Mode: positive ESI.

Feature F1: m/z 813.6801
- top (50-100%): 184.0734
- high (20-50%): 207.9966
- mid (5-20%): 125.0012, 167.0320, 168.0666, 185.0764, 204.0849, 205.0847 [C12H13O3+], 264.2692 [C18H34N+], 274.0901, 337.2809, 339.2893 [C21H39O3+], 366.1480, 443.2432
Interpretation: Ion formula probably C47H94N2O6P+. Estimated probability 0.57. RT = 7.1 min

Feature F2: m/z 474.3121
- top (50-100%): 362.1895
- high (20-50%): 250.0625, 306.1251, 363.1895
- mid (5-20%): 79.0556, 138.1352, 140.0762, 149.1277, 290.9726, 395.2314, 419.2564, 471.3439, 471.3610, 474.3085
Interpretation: Fragments with one fitting formula: 149.1277 C6H17N2O2+. RT = 9.1 min

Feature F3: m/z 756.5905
- top (50-100%): 184.0736, 339.2890 [C21H39O3+]
- high (20-50%): 253.0690
- mid (5-20%): 123.1195, 135.1162 [C10H15+], 271.0853, 284.8744, 313.2789, 337.2721 [C21H37O3+], 340.2994 [C24H38N+], 390.3090, 392.2904 [C20H43NO4P+], 392.3164 [C24H42NO3+], 615.5765
Interpretation: Ion formula probably C43H83NO7P+. Class: Glycerophospholipids. Estimated probability 0.74. RT = 10.0 min

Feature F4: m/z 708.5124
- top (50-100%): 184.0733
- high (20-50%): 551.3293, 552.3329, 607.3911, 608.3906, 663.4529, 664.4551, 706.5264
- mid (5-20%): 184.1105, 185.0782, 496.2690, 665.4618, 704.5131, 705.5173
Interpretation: Mass differences fit C2H7N to 663.4529. RT = 10.5 min

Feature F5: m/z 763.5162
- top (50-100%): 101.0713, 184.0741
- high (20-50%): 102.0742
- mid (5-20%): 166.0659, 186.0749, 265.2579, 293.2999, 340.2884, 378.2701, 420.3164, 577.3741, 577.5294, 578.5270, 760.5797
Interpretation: Fragments with one fitting formula: 101.0713 C4H9N2O+. RT = 10.5 min

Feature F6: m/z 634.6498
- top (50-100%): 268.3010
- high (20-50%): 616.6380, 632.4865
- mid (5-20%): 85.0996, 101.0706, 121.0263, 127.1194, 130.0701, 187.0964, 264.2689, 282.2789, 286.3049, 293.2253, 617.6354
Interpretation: Ion formula probably C42H84NO2+. Some main peaks are unassigned, so the spectrum may be mixed. RT = 11.4 min

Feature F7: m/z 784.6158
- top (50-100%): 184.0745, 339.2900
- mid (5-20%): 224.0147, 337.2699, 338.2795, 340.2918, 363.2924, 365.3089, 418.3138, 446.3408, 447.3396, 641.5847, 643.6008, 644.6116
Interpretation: Unknown. RT = 13.3 min

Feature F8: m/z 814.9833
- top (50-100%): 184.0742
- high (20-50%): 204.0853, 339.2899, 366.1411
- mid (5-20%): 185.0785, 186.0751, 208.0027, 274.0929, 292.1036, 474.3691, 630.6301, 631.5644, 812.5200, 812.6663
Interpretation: Unassigned. RT = 13.4 min

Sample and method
Species named by the depositors: Pseudomonas aeruginosa group
Acquired on: maXis
This injection: material: sputum (uncultured)
Study: WinCF pH Experiments
